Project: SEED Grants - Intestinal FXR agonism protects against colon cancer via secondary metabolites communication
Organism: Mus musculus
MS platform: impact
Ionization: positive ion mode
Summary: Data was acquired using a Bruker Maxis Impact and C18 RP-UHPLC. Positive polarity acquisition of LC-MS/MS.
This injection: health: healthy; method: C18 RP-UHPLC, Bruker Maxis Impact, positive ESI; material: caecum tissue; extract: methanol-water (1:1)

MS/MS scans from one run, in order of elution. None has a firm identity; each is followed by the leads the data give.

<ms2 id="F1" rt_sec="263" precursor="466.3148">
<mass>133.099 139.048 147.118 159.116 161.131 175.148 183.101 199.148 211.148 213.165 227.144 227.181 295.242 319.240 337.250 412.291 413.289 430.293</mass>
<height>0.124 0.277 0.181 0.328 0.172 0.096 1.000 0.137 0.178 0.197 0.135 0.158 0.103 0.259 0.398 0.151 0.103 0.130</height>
<assignment>"" "" "C11H15+" "C12H15+" "C12H17+" "C13H19+" "C10H15O3+" "C15H19+" "C16H19+" "C16H21+" "C16H19O+" "C17H23+" "" "C24H31+" "C24H33O+" "" "C23H41O6+ (C3H3N lost)" "C26H40NO4+ (2 H2O lost)"</assignment>
</ms2>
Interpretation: Likely glycohyocholic acid, CC(CCC(=O)NCC(=O)O)C1CCC2C3C(O)C(O)C4CC(O)CCC4(C)C3CCC12C or a close isomer (C26H43NO6, [M+H]+). Class: Steroids and steroid derivatives.
Ranked candidates for C26H43NO6 [M+H]+: glycohyocholic acid, CC(CCC(=O)NCC(=O)O)C1CCC2C3C(O)C(O)C4CC(O)CCC4(C)C3CCC12C 0.23; CC(CCC(=O)NCC(=O)O)C1CCC2C3(O)CCC4CC(O)CCC4(C)C3CC(O)C12C 0.09; something else 0.68

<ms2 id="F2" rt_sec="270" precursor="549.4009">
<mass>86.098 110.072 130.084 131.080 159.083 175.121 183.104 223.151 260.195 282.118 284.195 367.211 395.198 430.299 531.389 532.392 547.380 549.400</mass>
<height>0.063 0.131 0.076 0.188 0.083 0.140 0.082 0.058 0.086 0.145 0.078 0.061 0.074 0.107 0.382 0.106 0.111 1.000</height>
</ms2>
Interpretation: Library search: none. Ranked ion formulas (unconfirmed): C30H53N4O5+ (score 0.09, explains 87%). Losses from the precursor: H2O to 531.389. By mass alone: 131.080 C5H11N2O2+, 86.098 C5H12N+.

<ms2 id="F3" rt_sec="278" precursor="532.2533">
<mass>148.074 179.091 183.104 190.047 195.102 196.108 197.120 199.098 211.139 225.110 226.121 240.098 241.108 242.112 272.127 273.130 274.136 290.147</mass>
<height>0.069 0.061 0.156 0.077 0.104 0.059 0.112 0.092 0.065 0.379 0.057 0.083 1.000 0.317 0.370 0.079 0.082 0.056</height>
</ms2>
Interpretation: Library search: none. Ranked ion formulas (unconfirmed): C28H38NO9+ (score 0.32, explains 93%).

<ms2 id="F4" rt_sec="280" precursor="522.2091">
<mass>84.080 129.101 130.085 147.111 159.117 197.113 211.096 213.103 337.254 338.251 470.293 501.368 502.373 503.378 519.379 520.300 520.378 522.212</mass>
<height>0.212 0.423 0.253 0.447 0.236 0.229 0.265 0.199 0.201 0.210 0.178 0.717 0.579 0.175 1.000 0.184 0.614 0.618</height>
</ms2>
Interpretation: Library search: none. Formula: undetermined. By mass alone: 147.111 C6H15N2O2+, 84.080 C5H10N+.

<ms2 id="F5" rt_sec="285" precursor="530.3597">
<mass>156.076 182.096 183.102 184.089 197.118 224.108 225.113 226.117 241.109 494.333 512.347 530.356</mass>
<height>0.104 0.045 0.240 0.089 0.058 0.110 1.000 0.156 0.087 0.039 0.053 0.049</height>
<assignment>"C6H10N3O2+" "C13H12N+" "C10H15O3+" "" "C11H17O3+" "C15H14NO+" "C12H17O4+" "" "" "" "C30H46N3O4+ (H2O lost)" "C30H48N3O5+ (precursor)"</assignment>
</ms2>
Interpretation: Likely His-CDCA, CC(CCC(=O)NC(Cc1cnc[nH]1)C(=O)O)C1CCC2C3C(O)CC4CC(O)CCC4(C)C3CCC12C or a close isomer (C30H47N3O5, [M+H]+). Class: Steroids and steroid derivatives.
Ranked candidates for C30H47N3O5 [M+H]+: CC(CCC(=O)O)C1CCC2C3C(O)CC4CC(NC(Cc5cnc[nH]5)C(=O)O)CCC4(C)C3CCC12C 0.07; His-CDCA, CC(CCC(=O)NC(Cc1cnc[nH]1)C(=O)O)C1CCC2C3C(O)CC4CC(O)CCC4(C)C3CCC12C 0.05; something else 0.88

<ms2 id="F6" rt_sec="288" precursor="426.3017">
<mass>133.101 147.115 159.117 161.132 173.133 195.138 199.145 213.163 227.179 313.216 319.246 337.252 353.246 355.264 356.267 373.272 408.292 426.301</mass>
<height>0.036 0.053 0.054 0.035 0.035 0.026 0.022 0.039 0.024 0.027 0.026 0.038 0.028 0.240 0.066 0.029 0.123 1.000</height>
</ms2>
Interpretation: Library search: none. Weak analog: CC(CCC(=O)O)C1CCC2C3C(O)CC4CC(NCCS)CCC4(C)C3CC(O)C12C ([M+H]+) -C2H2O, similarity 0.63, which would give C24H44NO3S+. Ranked ion formulas (unconfirmed): C27H40NO3+ (score 0.56, explains 93%); C24H44NO3S+ (score 0.44, explains 94%). Under C27H40NO3+: peaks explained: 408.292 C27H38NO2+, 373.272 C24H37O3+, 355.264 C24H35O2+, 353.246 C24H33O2+, 337.252 C24H33O+, 313.216 C21H29O2+, 227.179 C17H23+, 213.163 C16H21+, 199.145 C15H19+, 195.138 C12H19O2+, 173.133 C13H17+, 161.132 C12H17+, 159.117 C12H15+, 147.115 C11H15+, 133.101 C10H13+. Losses from the precursor: H2O to 408.292.

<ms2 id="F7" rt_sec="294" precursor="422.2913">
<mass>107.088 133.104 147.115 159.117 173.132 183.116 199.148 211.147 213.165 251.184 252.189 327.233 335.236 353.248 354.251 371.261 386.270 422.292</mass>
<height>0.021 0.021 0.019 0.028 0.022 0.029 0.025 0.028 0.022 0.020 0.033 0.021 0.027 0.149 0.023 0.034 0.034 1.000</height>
<assignment>"" "" "C11H15+" "C12H15+" "C13H17+" "C14H15+" "C15H19+" "C16H19+" "C16H21+" "C12H27O5+" "" "C22H31O2+ (C2H9NO3 lost)" "" "" "" "" "C24H36NO3+ (2 H2O lost)" "C24H40NO5+ (precursor)"</assignment>
</ms2>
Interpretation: Ion formula probably C24H40NO5+. Another ion of the same compound would help confirm this.

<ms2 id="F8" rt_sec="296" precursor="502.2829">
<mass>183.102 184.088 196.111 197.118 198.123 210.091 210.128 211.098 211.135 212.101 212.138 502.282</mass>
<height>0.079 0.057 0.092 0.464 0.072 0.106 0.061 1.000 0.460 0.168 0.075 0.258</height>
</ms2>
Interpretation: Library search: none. Ranked ion formulas (unconfirmed): C21H44NO12+ (score 0.20, explains 95%).
